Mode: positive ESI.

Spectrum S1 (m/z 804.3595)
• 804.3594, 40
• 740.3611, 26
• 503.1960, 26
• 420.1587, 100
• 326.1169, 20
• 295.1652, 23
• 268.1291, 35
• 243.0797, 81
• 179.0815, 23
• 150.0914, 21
By mass alone: 150.0914 C9H12NO+. Formula: undetermined. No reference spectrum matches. RT 7.9 min.

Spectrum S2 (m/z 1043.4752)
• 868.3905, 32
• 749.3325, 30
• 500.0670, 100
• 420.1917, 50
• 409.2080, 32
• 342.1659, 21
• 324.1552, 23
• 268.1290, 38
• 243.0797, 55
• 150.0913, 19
By mass alone: 150.0913 C9H12NO+. Formula: undetermined. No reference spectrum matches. RT 7.9 min.

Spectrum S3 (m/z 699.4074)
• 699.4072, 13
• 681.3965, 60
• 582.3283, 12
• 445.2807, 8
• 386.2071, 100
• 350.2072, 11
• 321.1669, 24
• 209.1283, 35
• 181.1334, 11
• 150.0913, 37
Neutral losses: H2O to 681.3965. By mass alone: 150.0913 C9H12NO+. Formula: undetermined. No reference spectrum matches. RT 8.0 min.

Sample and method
Organism or sample type: Cyanobacteria
Acquired on: Q Exactive
Preparation in this study: Crude extract, SPE fractions and purified compound analysed by UHR-MS/MS on a Q Exactive at 140k resolution.
This injection: method: Q Exactive, 140k resolution
Dataset: MS/MS screening of Rivulariapeptolide Extracts
Tags: Natural Products, Rivulariapeptolide, MS/MS
